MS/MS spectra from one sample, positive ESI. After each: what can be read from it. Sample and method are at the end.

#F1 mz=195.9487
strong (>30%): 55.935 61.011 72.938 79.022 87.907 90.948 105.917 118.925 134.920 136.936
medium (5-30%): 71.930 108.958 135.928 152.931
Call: Likely inorganic or metal-containing ion. (p = 0.80). Observed at 1.1 min.

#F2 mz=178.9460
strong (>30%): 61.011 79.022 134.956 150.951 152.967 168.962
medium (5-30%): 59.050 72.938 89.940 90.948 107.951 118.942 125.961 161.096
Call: Likely inorganic or metal-containing ion. (p = 0.80). Observed at 1.2 min.

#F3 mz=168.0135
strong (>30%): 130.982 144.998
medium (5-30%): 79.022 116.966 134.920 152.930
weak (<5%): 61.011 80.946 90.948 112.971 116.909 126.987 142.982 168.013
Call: Likely inorganic or metal-containing ion. A better scan would help confirm this. (p = 0.78). Observed at 1.2 min.

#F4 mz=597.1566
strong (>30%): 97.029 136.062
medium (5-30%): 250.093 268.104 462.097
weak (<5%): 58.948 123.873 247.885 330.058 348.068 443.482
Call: Tentatively Nc1ncnc2c1ncn2C1OC(COP(=O)(O)OC2C(CO)OC(n3cnc4c(N)ncnc43)C2O)C(O)C1O or a related isomer (C20H25N10O10P, [M+H]+). Class: Purine nucleotides. (p = 0.52). Observed at 1.2 min.
Ranked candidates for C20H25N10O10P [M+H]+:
0.32 Nc1ncnc2c1ncn2C1OC(COP(=O)(O)OC2C(CO)OC(n3cnc4c(N)ncnc43)C2O)C(O)C1O
0.10 Nc1ncnc2c1ncn2C1OC(COP(=O)(O)OC2C(O)C(CO)OC2n2cnc3c(N)ncnc32)C(O)C1O
0.04 Nc1ncnc2c1ncn2C1OC(COP(=O)(O)OCC2OC(n3cnc4c(N)ncnc43)C(O)C2O)C(O)C1O
0.04 COC1OC(n2cnc3c(N)ncnc32)C(O)C1OP(=O)(O)OCC1OC(n2cnc3c(N)ncnc32)C(O)C1O
0.50 other
Annotated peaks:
97.029: C5H5O2+
136.062: C5H6N5+

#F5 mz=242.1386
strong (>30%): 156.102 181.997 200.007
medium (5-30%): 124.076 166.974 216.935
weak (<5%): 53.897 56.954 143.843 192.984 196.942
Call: Ion formula probably C12H20NO4+. (p = 0.86). Observed at 1.2 min.
Annotated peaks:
124.076: C7H10NO+ (loss of C5H10O3)
156.102: C8H14NO2+ (loss of C4H6O2)

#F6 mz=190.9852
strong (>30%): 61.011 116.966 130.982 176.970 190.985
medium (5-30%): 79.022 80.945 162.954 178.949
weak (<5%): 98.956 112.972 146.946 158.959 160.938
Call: Likely inorganic or metal-containing ion. (p = 0.80). Observed at 1.2 min.

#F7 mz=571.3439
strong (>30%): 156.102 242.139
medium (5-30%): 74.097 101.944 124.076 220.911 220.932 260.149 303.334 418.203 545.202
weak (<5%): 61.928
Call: Small ions: 156.102 C8H14NO2+, 124.076 C7H10NO+, 74.097 C4H12N+. Observed at 1.3 min.

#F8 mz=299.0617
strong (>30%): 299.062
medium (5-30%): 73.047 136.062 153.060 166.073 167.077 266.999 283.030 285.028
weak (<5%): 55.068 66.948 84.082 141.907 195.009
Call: Small ions: 136.062 C5H6N5+. Possible markers: 136.062 (protonated adenine). Observed at 1.4 min.

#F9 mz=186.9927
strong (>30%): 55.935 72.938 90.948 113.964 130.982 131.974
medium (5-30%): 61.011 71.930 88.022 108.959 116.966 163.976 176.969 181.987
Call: Likely inorganic or metal-containing ion. (p = 0.80). Observed at 1.4 min.

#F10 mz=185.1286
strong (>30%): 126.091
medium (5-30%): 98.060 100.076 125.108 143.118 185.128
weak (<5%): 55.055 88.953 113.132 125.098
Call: Likely N-[3-(2-oxopyrrolidin-1-yl)propyl]acetamide, CC(=O)NCCCN1CCCC1=O (C9H16N2O2, [M+H]+). Class: Pyrrolidines. (p = 0.76). Observed at 1.9 min.
Ranked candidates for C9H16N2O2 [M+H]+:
0.76 N-[3-(2-oxopyrrolidin-1-yl)propyl]acetamide, CC(=O)NCCCN1CCCC1=O
0.24 other
Annotated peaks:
98.060: C5H8NO+ (loss of C4H9NO)
100.076: C5H10NO+ (loss of C4H7NO)
125.108: C7H13N2+ (loss of C2H4O2)
126.091: C7H12NO+ (piece *CCCN1CCCC1=O)
143.118: C7H15N2O+ (loss of C2H2O)
185.128: C9H17N2O2+ (precursor)

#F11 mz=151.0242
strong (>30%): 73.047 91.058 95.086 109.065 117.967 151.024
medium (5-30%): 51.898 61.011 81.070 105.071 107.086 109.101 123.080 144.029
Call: Not annotated. Observed at 2.7 min.

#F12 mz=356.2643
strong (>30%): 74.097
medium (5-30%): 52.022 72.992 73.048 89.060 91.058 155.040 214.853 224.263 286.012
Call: Small ions: 89.060 C4H9O2+, 74.097 C4H12N+, 72.992 C2HO3+. Observed at 3.1 min.

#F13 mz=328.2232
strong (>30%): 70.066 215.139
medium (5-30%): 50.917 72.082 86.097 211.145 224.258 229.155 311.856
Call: Tentatively CCC(C)C(NC(=O)C1CCCN1C(=O)C(N)C(C)C)C(=O)O or a related isomer (C16H29N3O4, [M+H]+). (p = 0.52). Observed at 3.3 min.
Ranked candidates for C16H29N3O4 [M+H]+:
0.28 Ile-Pro-Val, CCC(C)C(N)C(=O)N1CCCC1C(=O)NC(C(=O)O)C(C)C
0.10 Leu-Pro-Val, CC(C)CC(N)C(=O)N1CCCC1C(=O)NC(C(=O)O)C(C)C
0.03 CCC(C)C(NC(=O)C1CCCN1C(=O)C(N)C(C)C)C(=O)O
0.59 other
Annotated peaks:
70.066: C4H8N+
72.082: C4H10N+
86.097: C5H12N+
211.145: C11H19N2O2+ (loss of C5H11NO2)
215.139: C10H19N2O3+ (loss of C6H11NO)
229.155: C11H21N2O3+ (loss of C5H9NO)

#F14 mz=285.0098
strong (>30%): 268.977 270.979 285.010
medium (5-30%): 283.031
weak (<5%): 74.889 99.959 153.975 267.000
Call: Likely inorganic or metal-containing ion. (p = 0.80). Observed at 3.5 min.

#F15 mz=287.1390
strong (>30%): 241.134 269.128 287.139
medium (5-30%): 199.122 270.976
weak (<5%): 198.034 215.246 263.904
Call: Ion C16H19N2O3+, likely [M+H]+ of C16H18N2O3; structure open. Observed at 3.5 min.

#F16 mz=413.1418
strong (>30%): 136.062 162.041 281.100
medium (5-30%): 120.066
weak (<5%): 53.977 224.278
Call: Likely N6-Threonylcarbamoyladenosine, CC(O)C(NC(=O)Nc1ncnc2c1ncn2C1OC(CO)C(O)C1O)C(=O)O (C15H20N6O8, [M+H]+). Class: Purine nucleosides. (p = 0.76). Observed at 3.6 min.
Ranked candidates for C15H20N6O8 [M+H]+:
0.76 N6-Threonylcarbamoyladenosine, CC(O)C(NC(=O)Nc1ncnc2c1ncn2C1OC(CO)C(O)C1O)C(=O)O
0.24 other
Annotated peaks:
120.066: C4H10NO3+ (piece *NC(C(=O)O)C(C)O)
136.062: C5H6N5+ protonated adenine
281.100: C10H13N6O4+ (piece *n1cnc2c(NC(=O)NC(C(=O)O)C(C)O)ncnc21)

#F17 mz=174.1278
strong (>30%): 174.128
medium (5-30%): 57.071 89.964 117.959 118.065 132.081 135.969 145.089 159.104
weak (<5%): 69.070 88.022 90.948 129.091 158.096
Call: [M+H]+ of C12H15N; best candidate, uncertain: 2,2,4-Trimethyl-1,2-dihydroquinoline, CC1=CC(C)(C)Nc2ccccc21. (p = 0.63). Observed at 3.9 min.
Ranked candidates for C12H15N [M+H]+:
0.63 2,2,4-Trimethyl-1,2-dihydroquinoline, CC1=CC(C)(C)Nc2ccccc21
0.06 3-tert-butyl-1H-indole, CC(C)(C)c1c[nH]c2ccccc12
0.04 2-tert-butyl-3H-indole, CC(C)(C)C1=Nc2ccccc2C1
0.27 other
Annotated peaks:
57.071: C4H9+ (loss of C8H7N)
69.070: C5H9+ (loss of C7H7N)
118.065: C8H8N+ (loss of C4H8)
132.081: C9H10N+ (loss of C3H6)
145.089: C10H11N+•
158.096: C11H12N+ (loss of CH4)
159.104: C11H13N+•
174.128: C12H16N+ (precursor)

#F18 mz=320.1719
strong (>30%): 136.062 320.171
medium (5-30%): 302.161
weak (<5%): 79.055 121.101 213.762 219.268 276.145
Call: Ion C15H22N5O3+, likely [M+H]+ of C15H21N5O3; structure open. Class: Imidazopyrimidines. (p = 0.86). Observed at 3.9 min.
Ranked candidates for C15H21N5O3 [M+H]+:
0.14 O=C(O)CCCCCCCCC(=O)Nc1ncnc2nc[nH]c12 (in silico)
0.86 other
Annotated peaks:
136.062: C5H6N5+ (loss of C10H16O3)
320.171: C15H22N5O3+ (precursor)

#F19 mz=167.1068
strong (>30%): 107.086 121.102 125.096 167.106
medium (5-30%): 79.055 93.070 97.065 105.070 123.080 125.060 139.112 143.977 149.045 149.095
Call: Ion C10H15O2+, likely [M+H]+ of C10H14O2; structure open. (p = 0.88). Observed at 4.1 min.
Annotated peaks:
79.055: C6H7+ (loss of C4H8O2)
93.070: C7H9+ (loss of C3H6O2)
97.065: C6H9O+ (loss of C4H6O)
105.070: C8H9+ (loss of C2H6O2)
107.086: C8H11+ (loss of C2H4O2)
121.102: C9H13+ (loss of CH2O2)
123.080: C8H11O+ (loss of C2H4O)
125.060: C7H9O2+ (loss of C3H6)
125.096: C8H13O+ (loss of C2H2O)
139.112: C9H15O+ (loss of CO)
167.106: C10H15O2+ (precursor)

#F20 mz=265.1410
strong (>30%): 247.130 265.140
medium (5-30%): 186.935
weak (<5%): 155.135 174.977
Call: Ion formula probably C13H22NaO4+. (p = 0.80). Observed at 4.2 min.
Annotated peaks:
247.130: C13H20NaO3+ (loss of H2O)
265.140: C13H22NaO4+ (precursor)

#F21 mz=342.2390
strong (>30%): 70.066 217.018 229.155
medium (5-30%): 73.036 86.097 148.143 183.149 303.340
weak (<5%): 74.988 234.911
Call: Tentatively diprotin A, CCC(C)C(N)C(=O)N1CCCC1C(=O)NC(C(=O)O)C(C)CC or a related isomer (C17H31N3O4, [M+H]+). Class: Carboxylic acids and derivatives. (p = 0.59). Observed at 4.2 min.
Ranked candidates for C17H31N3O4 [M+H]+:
0.59 diprotin A, CCC(C)C(N)C(=O)N1CCCC1C(=O)NC(C(=O)O)C(C)CC
0.04 Ile-Pro-Leu, CCC(C)C(N)C(=O)N1CCCC1C(=O)NC(CC(C)C)C(=O)O
0.03 Leu-Pro-Ile, CCC(C)C(NC(=O)C1CCCN1C(=O)C(N)CC(C)C)C(=O)O
0.34 other
Annotated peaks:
70.066: C4H8N+
86.097: C5H12N+
183.149: C10H19N2O+ (loss of C7H13NO3)
229.155: C11H21N2O3+ (loss of C6H11NO)

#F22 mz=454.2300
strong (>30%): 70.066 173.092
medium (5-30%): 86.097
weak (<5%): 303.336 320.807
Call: Ion formula probably C20H32N5O7+. (p = 0.56). Observed at 4.3 min.
Annotated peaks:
70.066: C4H8N+
86.097: C5H12N+
173.092: C7H13N2O3+

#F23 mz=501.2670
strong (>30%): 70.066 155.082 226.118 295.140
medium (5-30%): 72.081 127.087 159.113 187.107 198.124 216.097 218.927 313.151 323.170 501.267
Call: Ion formula probably C21H37N6O8+. (p = 0.51). Observed at 4.5 min.
Ranked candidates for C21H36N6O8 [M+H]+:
0.08 CC(NC(=O)C(NC(=O)CNC(=O)CNC(=O)C1CCCN1)C(C)O)C(=O)NC(C(=O)O)C(C)C (in silico)
0.03 CCC(C)C(NC(=O)C1CCCN1C(=O)CN)C(=O)NCC(=O)NC(CO)C(=O)NC(C)C(=O)O
0.89 other
Annotated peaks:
70.066: C4H8N+
72.081: C4H10N+
127.087: C6H11N2O+
155.082: C7H11N2O2+
159.113: C7H15N2O2+
198.124: C9H16N3O2+
226.118: C8H14N6O2+•
313.151: C13H21N4O5+ (loss of C8H16N2O3)
501.267: C21H37N6O8+ (precursor)

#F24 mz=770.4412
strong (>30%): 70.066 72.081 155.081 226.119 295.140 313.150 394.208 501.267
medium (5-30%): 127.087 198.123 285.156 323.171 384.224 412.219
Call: Small ions: 155.081 C7H11N2O2+, 127.087 C6H11N2O+, 72.081 C4H10N+, 70.066 C4H8N+. Possible markers: 70.066 (proline immonium). Observed at 4.6 min.

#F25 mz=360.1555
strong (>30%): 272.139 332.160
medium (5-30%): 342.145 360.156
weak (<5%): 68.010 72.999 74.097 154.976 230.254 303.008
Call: Ion C18H22N3O5+, likely [M+H]+ of C18H21N3O5; structure open. Observed at 4.6 min.

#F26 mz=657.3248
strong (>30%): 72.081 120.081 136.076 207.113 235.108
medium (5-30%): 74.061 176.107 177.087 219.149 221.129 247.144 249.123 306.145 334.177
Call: Small ions: 136.076 C8H10NO+, 120.081 C8H10N+, 74.061 C3H8NO+, 72.081 C4H10N+. Possible markers: 136.076 (tyrosine immonium), 120.081 (phenylalanine immonium). Observed at 4.7 min.

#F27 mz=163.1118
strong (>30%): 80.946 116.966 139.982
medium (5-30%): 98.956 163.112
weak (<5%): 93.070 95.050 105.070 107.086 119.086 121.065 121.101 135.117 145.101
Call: Ion formula probably C11H15O+. Some main peaks are unassigned, so the spectrum may be mixed. Observed at 4.9 min.

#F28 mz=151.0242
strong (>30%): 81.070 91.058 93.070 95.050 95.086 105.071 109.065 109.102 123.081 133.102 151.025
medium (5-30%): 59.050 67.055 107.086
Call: Ion formula probably C4H7O6+. Possibly formed in the source. Some main peaks are unassigned, so the spectrum may be mixed. Observed at 5.2 min.

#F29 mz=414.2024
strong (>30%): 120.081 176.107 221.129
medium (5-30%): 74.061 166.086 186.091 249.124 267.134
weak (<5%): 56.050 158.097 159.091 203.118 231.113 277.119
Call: Likely Phe-Thr-Phe, CC(O)C(NC(=O)C(N)Cc1ccccc1)C(=O)NC(Cc1ccccc1)C(=O)O or a close isomer (C22H27N3O5, [M+H]+). Class: Polypeptides. (p = 0.74). Observed at 5.3 min.
Ranked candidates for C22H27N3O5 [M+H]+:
0.74 Phe-Thr-Phe, CC(O)C(NC(=O)C(N)Cc1ccccc1)C(=O)NC(Cc1ccccc1)C(=O)O
0.26 other
Annotated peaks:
74.061: C3H8NO+
120.081: C8H10N+
166.086: C9H12NO2+
176.107: C11H14NO+
186.091: C12H12NO+
221.129: C12H17N2O2+ (loss of C10H11NO3)
231.113: C13H15N2O2+ (loss of C9H13NO3)
249.124: C13H17N2O3+ (loss of C9H11NO2)
267.134: C13H19N2O4+ (loss of C9H9NO)

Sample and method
Organism: Synechococcus elongatus PCC 6301
Mass spectrometer: Q Exactive HF
Preparation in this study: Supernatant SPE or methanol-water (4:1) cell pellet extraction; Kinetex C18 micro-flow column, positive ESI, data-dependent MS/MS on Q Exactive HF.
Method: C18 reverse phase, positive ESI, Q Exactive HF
Extract: solid-phase extraction of supernatant
Material: culture supernatant (SPE)
Title: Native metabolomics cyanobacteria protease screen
Tags: Native metabolomics, Cyanobacteria, Protease, Inhibitor
